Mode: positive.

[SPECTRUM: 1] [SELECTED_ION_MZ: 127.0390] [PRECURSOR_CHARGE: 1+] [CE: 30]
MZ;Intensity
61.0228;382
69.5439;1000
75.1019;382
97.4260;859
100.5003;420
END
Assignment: Ion formula probably C6H7O3+. This ion alone may not settle the call. Much of the strong signal is not assigned to this ion. tR 5.7 min.

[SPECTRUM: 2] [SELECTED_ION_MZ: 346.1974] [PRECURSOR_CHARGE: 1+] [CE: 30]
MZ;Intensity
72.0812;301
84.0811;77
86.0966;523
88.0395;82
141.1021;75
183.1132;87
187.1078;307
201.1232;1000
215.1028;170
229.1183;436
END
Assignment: [M+H]+ of C15H27N3O6; a weak lead is Asp-Leu-Val, CC(C)CC(NC(=O)C(N)CC(=O)O)C(=O)NC(C(=O)O)C(C)C or something close to it. (p = 0.52). tR 5.8 min.
Peaks:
- 72.0812 C4H10N+
- 84.0811 C5H10N+
- 86.0966 C5H12N+
- 88.0395 C3H6NO2+
- 141.1021 C7H13N2O+
- 183.1132 C9H15N2O2+
- 187.1078 C8H15N2O3+
- 201.1232 C9H17N2O3+
- 215.1028 C9H15N2O4+
- 229.1183 C10H17N2O4+
Candidates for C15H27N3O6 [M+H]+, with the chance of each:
- Asp-Leu-Val, CC(C)CC(NC(=O)C(N)CC(=O)O)C(=O)NC(C(=O)O)C(C)C: 8%
- Asp-Ile-Val, CCC(C)C(NC(=O)C(N)CC(=O)O)C(=O)NC(C(=O)O)C(C)C: 7%
- something else: 85%

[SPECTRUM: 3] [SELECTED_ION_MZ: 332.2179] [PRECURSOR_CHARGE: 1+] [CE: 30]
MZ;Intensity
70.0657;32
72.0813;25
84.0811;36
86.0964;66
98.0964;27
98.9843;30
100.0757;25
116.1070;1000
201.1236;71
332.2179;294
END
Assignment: Ion formula probably C15H30N3O5+. (p = 0.80). tR 5.7 min.
Peaks:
- 86.0964 C5H12N+
- 116.1070 C6H14NO+
- 201.1236 C9H17N2O3+
- 332.2179 C15H30N3O5+ (precursor)

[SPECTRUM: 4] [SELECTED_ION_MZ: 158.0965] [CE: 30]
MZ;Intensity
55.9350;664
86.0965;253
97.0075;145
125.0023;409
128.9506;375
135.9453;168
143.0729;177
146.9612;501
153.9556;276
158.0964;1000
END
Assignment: The ion is C11H12N+. May be an in-source fragment. Much of the strong signal is not assigned to this ion. tR 5.5 min.

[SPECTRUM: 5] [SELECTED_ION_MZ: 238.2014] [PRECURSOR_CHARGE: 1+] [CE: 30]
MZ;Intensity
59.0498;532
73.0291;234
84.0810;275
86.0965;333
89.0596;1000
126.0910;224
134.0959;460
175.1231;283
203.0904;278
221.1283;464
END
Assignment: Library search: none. Formula: undetermined. tR 5.8 min.

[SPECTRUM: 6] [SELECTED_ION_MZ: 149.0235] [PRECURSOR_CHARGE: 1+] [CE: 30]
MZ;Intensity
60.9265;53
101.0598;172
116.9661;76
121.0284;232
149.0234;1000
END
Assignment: Ion formula probably C8H5O3+. tR 5.6 min.

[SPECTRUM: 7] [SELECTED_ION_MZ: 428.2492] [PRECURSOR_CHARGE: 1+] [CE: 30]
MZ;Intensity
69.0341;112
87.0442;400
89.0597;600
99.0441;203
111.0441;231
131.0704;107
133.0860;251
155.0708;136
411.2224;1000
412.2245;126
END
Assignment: Ion C18H38NO10+, likely [M+NH4]+ of C18H34O10; structure open. (p = 0.85). tR 5.8 min.
Peaks:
- 69.0341 C4H5O+
- 87.0442 C4H7O2+
- 89.0597 C4H9O2+
- 99.0441 C5H7O2+
- 111.0441 C6H7O2+
- 131.0704 C6H11O3+
- 133.0860 C6H13O3+
- 155.0708 C8H11O3+
- 411.2224 C18H35O10+ (loss of NH3)
Candidates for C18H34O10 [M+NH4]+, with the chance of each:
- OCCOCCOCCOC1COC2C(OCCOCCOCCO)COC12 (in silico): 15%
- something else: 85%

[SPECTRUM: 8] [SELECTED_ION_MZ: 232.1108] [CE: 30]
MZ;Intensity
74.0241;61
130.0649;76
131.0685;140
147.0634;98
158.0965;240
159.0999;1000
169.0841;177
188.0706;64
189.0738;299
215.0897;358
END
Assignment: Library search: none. Formula: undetermined. By mass alone: 158.0965 C11H12N+, 130.0649 C9H8N+, 74.0241 C2H4NO2+. The spectrum may be mixed. tR 5.7 min.

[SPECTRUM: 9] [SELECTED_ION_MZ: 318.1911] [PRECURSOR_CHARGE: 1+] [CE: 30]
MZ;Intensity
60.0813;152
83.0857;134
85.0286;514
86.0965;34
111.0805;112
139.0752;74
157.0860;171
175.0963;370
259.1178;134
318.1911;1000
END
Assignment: A weak lead: CAR 8:1;O2, C15H27NO6, [M+H]+. (p = 0.68). tR 5.7 min.
Peaks:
- 60.0813 C3H10N+
- 83.0857 C6H11+
- 85.0286 C4H5O2+
- 86.0965 C5H12N+
- 111.0805 C7H11O+
- 139.0752 C8H11O2+
- 157.0860 C8H13O3+
- 175.0963 C8H15O4+
- 259.1178 C12H19O6+ (loss of C3H9N)
- 318.1911 C15H28NO6+ (precursor)

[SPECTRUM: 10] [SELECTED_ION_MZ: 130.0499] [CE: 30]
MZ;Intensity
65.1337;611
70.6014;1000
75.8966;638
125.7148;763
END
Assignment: Ion formula probably C5H8NO3+. A better scan would help confirm this. Much of the strong signal is not assigned to this ion. The spectrum may be mixed. tR 5.6 min.

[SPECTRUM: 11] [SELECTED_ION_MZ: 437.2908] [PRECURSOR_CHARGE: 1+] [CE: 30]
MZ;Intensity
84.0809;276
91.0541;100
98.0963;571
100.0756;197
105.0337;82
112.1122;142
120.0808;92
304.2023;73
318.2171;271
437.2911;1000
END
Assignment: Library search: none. Candidate ion formulas, none certain: C26H37N4O2+, score 0.64. If right, neutral C26H36N4O2, [M+H]+. Under C26H37N4O2+: peaks explained: 318.2171 C18H28N3O2+, 304.2023 C17H26N3O2+, 120.0808 C8H10N+, 112.1122 C7H14N+, 105.0337 C7H5O+, 100.0756 C5H10NO+, 98.0963 C6H12N+, 91.0541 C7H7+, 84.0809 C5H10N+. tR 5.6 min.

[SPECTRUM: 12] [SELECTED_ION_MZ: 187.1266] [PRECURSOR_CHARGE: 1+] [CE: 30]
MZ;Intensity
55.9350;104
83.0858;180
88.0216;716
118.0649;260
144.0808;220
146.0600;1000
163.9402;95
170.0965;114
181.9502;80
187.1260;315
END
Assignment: The ion is C9H19N2S+. A better scan would help confirm this. Much of the strong signal is not assigned to this ion. tR 5.7 min.

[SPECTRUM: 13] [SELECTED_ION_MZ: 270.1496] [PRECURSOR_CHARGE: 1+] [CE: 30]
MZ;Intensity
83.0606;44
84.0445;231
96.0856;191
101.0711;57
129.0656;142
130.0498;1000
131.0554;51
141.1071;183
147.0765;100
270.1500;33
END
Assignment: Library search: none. Formula: undetermined. Precursor loses C5H7NO3 to 141.1071. By mass alone: 84.0445 C4H6NO+. Commonly read as 84.0445 (glutamate or glutamine fragment), though other structures fit. tR 5.7 min.

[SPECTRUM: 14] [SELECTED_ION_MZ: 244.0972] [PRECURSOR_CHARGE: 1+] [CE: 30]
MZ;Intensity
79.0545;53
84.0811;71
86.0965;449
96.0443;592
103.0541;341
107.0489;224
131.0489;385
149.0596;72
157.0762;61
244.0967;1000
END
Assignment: Ion formula probably C14H14NO3+. (p = 0.56). tR 5.8 min.
Peaks:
- 79.0545 C6H7+
- 96.0443 C5H6NO+
- 103.0541 C8H7+
- 107.0489 C7H7O+
- 131.0489 C9H7O+
- 149.0596 C9H9O2+ (loss of C5H5NO)
- 244.0967 C14H14NO3+ (precursor)
Candidates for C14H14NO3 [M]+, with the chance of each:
- 2-(3-hydroxypyridin-1-ium-1-yl)-3-phenylpropanoate, O=C(O)C(Cc1ccccc1)[n+]1cccc(O)c1: 46%
- something else: 54%

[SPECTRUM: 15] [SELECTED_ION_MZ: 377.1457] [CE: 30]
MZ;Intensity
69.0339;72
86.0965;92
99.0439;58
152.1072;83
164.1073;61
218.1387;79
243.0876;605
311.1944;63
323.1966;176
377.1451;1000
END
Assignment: Tentatively Riboflavin, Cc1cc2nc3c(=O)[nH]c(=O)nc-3n(CC(O)C(O)C(O)CO)c2cc1C (C17H20N4O6, [M+H]+). Likely class: Pteridines and derivatives. (p = 0.56). tR 5.8 min.
Peaks:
- 69.0339 C4H5O+
- 86.0965 C5H12N+
- 99.0439 C5H7O2+
- 152.1072 C9H14NO+
- 164.1073 C10H14NO+
- 243.0876 C12H11N4O2+
- 377.1451 C17H21N4O6+ (precursor)
Candidates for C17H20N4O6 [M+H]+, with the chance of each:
- Riboflavin, Cc1cc2nc3c(=O)[nH]c(=O)nc-3n(CC(O)C(O)C(O)CO)c2cc1C: 56%
- Cc1ccc2c(nc3c(=O)[nH]c(=O)nc-3n2CC(O)C(O)C(O)CO)c1C: 5%
- something else: 39%

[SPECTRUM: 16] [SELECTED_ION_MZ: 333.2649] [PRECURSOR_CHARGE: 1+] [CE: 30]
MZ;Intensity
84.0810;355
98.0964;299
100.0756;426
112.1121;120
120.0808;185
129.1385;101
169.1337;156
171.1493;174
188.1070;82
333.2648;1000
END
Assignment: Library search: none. Candidate ion formulas, none certain: C19H33N4O+, score 0.68. If right, neutral C19H32N4O, [M+H]+. Under C19H33N4O+: peaks explained: 188.1070 C12H14NO+, 171.1493 C9H19N2O+, 169.1337 C9H17N2O+, 129.1385 C7H17N2+, 120.0808 C8H10N+, 112.1121 C7H14N+, 100.0756 C5H10NO+, 98.0964 C6H12N+, 84.0810 C5H10N+. tR 5.6 min.

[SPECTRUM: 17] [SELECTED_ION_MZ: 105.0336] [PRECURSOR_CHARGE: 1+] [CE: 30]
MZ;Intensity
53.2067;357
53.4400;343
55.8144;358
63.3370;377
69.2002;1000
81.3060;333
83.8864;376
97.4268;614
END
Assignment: The ion is C7H5O+. May be an in-source fragment. Much of the strong signal is not assigned to this ion. tR 5.6 min.

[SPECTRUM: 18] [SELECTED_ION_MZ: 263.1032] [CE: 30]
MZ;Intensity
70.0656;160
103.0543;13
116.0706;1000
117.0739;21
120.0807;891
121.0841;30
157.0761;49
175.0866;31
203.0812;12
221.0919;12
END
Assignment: Ion C13H15N2O4+, likely [M+H]+ of C13H14N2O4; structure open. (p = 0.71) The spectrum may be mixed. tR 5.7 min.
Peaks:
- 70.0656 C4H8N+
- 116.0706 C5H10NO2+
- 120.0807 C8H10N+
- 157.0761 C10H9N2+
Candidates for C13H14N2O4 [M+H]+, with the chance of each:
- CC(=O)N1C(C(=O)O)CC2(O)c3ccccc3NC12: 16%
- something else: 84%

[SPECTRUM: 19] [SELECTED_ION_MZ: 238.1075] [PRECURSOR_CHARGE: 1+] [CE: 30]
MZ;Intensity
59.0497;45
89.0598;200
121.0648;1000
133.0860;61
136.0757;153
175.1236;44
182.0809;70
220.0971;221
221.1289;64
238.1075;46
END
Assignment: [M+H]+ of C12H15NO4, probably 4-[2-(4-hydroxyphenyl)ethylamino]-4-oxobutanoic acid, O=C(O)CCC(=O)NCCc1ccc(O)cc1. Likely class: Phenols. (p = 0.73). tR 5.7 min.
Peaks:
- 59.0497 C3H7O+
- 89.0598 C4H9O2+
- 121.0648 C8H9O+ (piece *CCc1ccc(O)cc1)
- 133.0860 C6H13O3+
- 136.0757 C8H10NO+ (piece *NCCc1ccc(O)cc1)
- 182.0809 C9H12NO3+ (loss of C3H4O)
- 220.0971 C12H14NO3+ (loss of H2O)
- 238.1075 C12H16NO4+ (precursor)
Candidates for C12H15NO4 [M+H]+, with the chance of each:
- 4-[2-(4-hydroxyphenyl)ethylamino]-4-oxobutanoic acid, O=C(O)CCC(=O)NCCc1ccc(O)cc1: 73%
- something else: 27%

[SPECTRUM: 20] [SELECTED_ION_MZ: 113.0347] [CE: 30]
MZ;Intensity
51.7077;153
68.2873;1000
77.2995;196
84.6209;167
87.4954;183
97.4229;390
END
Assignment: The ion is C4H5N2O2+. May be an in-source fragment. Much of the strong signal is not assigned to this ion. The spectrum may be mixed. tR 5.8 min.

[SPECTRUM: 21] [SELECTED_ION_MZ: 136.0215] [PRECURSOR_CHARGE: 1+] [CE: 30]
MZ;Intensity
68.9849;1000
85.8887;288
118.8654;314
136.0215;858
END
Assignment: Ion formula probably C7H6NS+. Much of the strong signal is not assigned to this ion. tR 5.6 min.

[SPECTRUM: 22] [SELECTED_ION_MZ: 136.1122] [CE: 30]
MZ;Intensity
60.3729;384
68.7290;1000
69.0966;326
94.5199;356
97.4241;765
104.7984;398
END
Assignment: Ion formula probably C9H14N+. A better scan would help confirm this. Much of the strong signal is not assigned to this ion. The spectrum may be mixed. tR 5.6 min.

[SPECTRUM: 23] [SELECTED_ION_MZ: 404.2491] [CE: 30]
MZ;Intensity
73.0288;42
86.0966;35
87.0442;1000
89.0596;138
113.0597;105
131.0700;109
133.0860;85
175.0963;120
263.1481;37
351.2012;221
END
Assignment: Ion formula probably C16H38NO10+. This ion alone may not settle the call. (p = 0.87). tR 5.6 min.
Peaks:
- 73.0288 C3H5O2+
- 87.0442 C4H7O2+
- 89.0596 C4H9O2+
- 113.0597 C6H9O2+
- 131.0700 C6H11O3+
- 133.0860 C6H13O3+
- 175.0963 C8H15O4+
- 351.2012 C16H31O8+ (loss of 2 H2O + NH3)

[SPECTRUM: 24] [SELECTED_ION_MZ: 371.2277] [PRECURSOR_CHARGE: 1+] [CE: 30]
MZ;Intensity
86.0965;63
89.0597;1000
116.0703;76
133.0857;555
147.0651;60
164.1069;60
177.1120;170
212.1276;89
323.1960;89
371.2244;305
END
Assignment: [M+H]+ of C16H34O9, probably Octaethylene glycol, OCCOCCOCCOCCOCCOCCOCCOCCO. (p = 0.88). tR 5.7 min.
Peaks:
- 89.0597 C4H9O2+ (piece *CCOCCO)
- 133.0857 C6H13O3+ (piece *CCOCCOCCO)
- 147.0651 C6H11O4+
- 177.1120 C8H17O4+ (piece *CCOCCOCCOCCO)
- 371.2244 C16H35O9+ (precursor)
Candidates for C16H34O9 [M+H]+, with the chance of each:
- Octaethylene glycol, OCCOCCOCCOCCOCCOCCOCCOCCO: 88%
- something else: 12%

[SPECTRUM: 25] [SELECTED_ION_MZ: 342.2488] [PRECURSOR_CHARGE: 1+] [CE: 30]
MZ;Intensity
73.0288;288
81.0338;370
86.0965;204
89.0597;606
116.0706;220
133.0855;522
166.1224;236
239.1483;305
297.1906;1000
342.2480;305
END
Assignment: Ion formula probably C15H36NO7+. This spectrum alone may not be enough to confirm it. (p = 0.56). tR 5.7 min.
Peaks:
- 73.0288 C3H5O2+
- 81.0338 C5H5O+
- 89.0597 C4H9O2+
- 133.0855 C6H13O3+
- 166.1224 C10H16NO+
- 239.1483 C10H23O6+
- 297.1906 C13H29O7+ (loss of C2H7N)
- 342.2480 C15H36NO7+ (precursor)

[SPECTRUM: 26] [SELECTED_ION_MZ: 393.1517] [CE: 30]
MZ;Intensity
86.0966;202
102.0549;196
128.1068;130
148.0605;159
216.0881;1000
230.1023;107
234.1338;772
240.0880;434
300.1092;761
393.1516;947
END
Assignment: Tentatively COC(=O)NC(C(=O)OC)C(O)Cc1c(C)nc2n(C)c3nc[nH]c3c(=O)n12 (C16H20N6O6, [M+H]+). (p = 0.61) The spectrum may be mixed. tR 5.7 min.
Peaks:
- 86.0966 C5H12N+
- 102.0549 C4H8NO2+
- 128.1068 C7H14NO+
- 148.0605 C5H10NO4+
- 216.0881 C10H10N5O+
- 230.1023 C10H16NO5+
- 240.0880 C12H10N5O+
- 300.1092 C14H14N5O3+ (loss of C2H7NO3)
- 393.1516 C16H21N6O6+ (precursor)
Candidates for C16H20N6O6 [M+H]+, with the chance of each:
- COC(=O)NC(C(=O)OC)C(O)Cc1c(C)nc2n(C)c3nc[nH]c3c(=O)n12: 61%
- COC(=O)NC(CC(O)c1c(C)nc2n(C)c3nc[nH]c3c(=O)n12)C(=O)OC (in silico): 3%
- something else: 36%

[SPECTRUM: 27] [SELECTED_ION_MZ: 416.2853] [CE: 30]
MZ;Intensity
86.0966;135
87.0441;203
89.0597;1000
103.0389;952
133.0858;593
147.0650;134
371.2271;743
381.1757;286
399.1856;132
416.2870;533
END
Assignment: Ion C18H42NO9+, likely [M+NH4]+ of C18H38O9; structure open. Likely class: Organooxygen compounds. (p = 0.74). tR 5.8 min.
Peaks:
- 87.0441 C4H7O2+
- 89.0597 C4H9O2+
- 103.0389 C4H7O3+
- 133.0858 C6H13O3+
- 147.0650 C6H11O4+
- 371.2271 C16H35O9+ (loss of C2H7N)
- 416.2870 C18H42NO9+ (precursor)

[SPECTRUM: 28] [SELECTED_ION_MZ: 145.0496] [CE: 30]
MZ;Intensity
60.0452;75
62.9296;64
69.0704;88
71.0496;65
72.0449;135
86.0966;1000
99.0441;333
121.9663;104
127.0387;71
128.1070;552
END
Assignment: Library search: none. Formula: undetermined. Precursor loses CH2O2 to 99.0441. By mass alone: 127.0387 C6H7O3+, 99.0441 C5H7O2+, 72.0449 C3H6NO+, 71.0496 C4H7O+, 69.0704 C5H9+. The spectrum may be mixed. tR 5.8 min.

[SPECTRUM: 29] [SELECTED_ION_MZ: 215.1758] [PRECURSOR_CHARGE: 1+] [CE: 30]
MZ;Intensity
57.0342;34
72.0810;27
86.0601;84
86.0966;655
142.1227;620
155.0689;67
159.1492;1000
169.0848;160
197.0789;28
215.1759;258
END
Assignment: [M+H]+ of C11H22N2O2, probably N-[5-(propanoylamino)pentyl]propanamide, CCC(=O)NCCCCCNC(=O)CC. (p = 0.74). tR 5.6 min.
Peaks:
- 86.0601 C4H8NO+ (piece *CNC(=O)CC)
- 86.0966 C5H12N+
- 142.1227 C8H16NO+ (piece *CCCCCNC(=O)CC)
- 159.1492 C8H19N2O+ (piece *NCCCCCNC(=O)CC)
- 215.1759 C11H23N2O2+ (precursor)
Candidates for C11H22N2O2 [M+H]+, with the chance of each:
- N-[5-(propanoylamino)pentyl]propanamide, CCC(=O)NCCCCCNC(=O)CC: 74%
- something else: 26%

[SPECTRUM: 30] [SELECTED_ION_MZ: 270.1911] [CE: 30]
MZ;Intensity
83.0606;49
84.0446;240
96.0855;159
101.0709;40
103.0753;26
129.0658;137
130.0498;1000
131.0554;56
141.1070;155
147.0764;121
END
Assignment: Ion formula probably C11H28NO6+. (p = 0.83) The spectrum may be mixed. tR 5.6 min.

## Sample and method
Acquired on: Thermo Scientific Q Exactive Plus
